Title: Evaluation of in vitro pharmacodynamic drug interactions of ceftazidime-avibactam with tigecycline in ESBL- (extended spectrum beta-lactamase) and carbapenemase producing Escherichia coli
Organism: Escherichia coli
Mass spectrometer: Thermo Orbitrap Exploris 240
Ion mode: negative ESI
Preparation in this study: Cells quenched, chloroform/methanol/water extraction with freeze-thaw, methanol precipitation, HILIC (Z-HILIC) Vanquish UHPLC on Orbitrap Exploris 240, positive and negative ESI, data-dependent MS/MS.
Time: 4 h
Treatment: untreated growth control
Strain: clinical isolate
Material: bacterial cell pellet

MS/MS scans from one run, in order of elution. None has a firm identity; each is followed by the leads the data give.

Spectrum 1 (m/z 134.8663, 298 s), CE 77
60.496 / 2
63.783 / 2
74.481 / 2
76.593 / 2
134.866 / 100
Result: Likely inorganic or metal-containing ion. A better scan would help confirm this. Confidence 0.78.

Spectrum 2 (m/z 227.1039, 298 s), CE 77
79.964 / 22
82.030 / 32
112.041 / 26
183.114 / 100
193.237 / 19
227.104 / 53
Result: Precursor loses CO2 to 183.114. C10H15N2O4-; most likely C10H16N2O4 as [M-H]-. No structure assigned. Confidence 0.85. The spectrum may be mixed.
Possible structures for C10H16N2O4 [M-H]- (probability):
15% Pyroglutamylvaline, CC(C)C(NC(=O)C1CCC(=O)N1)C(=O)O
10% CCC(NC=O)C(=O)N1CCCC1C(=O)O (in silico)
75% not listed

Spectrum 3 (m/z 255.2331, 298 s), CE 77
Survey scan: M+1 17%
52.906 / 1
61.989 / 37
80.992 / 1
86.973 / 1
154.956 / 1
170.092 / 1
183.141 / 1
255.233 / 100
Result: Tentative composition C16H31O2-.

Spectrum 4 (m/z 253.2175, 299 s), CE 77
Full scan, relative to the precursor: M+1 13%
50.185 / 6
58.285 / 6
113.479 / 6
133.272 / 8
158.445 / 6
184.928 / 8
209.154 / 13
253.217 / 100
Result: Composition C16H29O2-; not identified further. A better scan would help confirm this.

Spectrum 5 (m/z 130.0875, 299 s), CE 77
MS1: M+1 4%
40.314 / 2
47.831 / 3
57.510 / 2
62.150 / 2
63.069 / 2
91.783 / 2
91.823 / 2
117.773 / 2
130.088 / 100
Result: Composition C6H12NO2-; not identified further. A better scan would help confirm this.

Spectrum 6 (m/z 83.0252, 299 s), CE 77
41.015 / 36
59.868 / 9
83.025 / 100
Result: Precursor loses C2H2O to 41.015. Composition C3H3N2O-; not identified further. A better scan would help confirm this. Confidence 0.98.
Possible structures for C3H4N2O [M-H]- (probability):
26% 1,3-Dihydroimidazol-2-one, O=c1[nH]cc[nH]1
6% Cyanoacetamide, N#CCC(N)=O
5% 4H-1,3-oxazol-5-imine, N=C1CN=CO1
63% not listed

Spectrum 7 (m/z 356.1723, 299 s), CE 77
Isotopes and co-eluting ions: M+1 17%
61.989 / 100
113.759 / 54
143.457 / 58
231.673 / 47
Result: Tentative composition C17H26NO7-. A better scan would help confirm this. Some main peaks are unassigned, so the spectrum may be mixed.

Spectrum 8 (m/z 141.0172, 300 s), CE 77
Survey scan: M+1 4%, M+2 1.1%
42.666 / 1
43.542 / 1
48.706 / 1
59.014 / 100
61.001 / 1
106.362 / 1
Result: Tentative composition C4H6NaO4-. This ion alone may not settle the call. Confidence 0.85.
